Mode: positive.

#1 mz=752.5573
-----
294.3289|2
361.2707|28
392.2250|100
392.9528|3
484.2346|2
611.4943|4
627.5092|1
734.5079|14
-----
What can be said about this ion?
Best ion formula, uncertain: C43H79NO7P+. Likely class: Glycerophospholipids. Retention 21.8 min.

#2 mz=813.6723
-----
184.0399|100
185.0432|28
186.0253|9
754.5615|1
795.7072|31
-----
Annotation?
Tentatively the lipid SM 42:3;O2 (C47H91N2O6P, [M+H]+). The selected precursor is its M+2 isotope peak. Retention 22.0 min.

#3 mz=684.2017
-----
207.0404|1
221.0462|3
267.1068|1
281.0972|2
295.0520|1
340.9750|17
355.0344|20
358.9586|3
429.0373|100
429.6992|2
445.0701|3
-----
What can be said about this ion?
Reads as siloxane background ion. A better scan would help confirm this. Retention 21.5 min.

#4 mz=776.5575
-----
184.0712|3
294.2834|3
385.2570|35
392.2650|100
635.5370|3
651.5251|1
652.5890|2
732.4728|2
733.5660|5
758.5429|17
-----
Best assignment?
Best ion formula, uncertain: C45H79NO7P+. A better scan would help confirm this. Retention 21.4 min.

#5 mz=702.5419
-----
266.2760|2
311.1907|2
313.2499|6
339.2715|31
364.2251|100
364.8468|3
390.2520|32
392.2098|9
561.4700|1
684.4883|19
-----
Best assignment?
C39H77NO7P+; most likely C39H76NO7P as [M+H]+. No structure assigned. Likely class: Glycerophospholipids. A better scan would help confirm this. Retention 21.6 min.
Peak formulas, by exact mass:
364.2251 C17H35NO5P+

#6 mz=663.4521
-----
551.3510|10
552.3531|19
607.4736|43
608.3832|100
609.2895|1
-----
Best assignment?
Ion formula C42H64O4P+; adduct and structure open. A better scan would help confirm this. Much of the strong signal is not assigned to this ion. Retention 21.3 min.

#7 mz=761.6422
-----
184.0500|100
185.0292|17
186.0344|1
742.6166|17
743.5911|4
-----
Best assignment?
Tentatively the lipid SM 38:1;O2 (C43H87N2O6P, [M+H]+). The selected precursor is its M+2 isotope peak. Retention 21.8 min.

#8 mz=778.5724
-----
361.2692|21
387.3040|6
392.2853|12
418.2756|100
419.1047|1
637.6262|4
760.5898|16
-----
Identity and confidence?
Best ion formula, uncertain: C45H81NO7P+. Retention 21.7 min.

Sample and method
Organism or sample type: Homo sapiens
This injection: material: plasma; method: LC-MS positive mode, Orbitrap Velos, CSH column; extract: modified Folch chloroform/methanol
Dataset: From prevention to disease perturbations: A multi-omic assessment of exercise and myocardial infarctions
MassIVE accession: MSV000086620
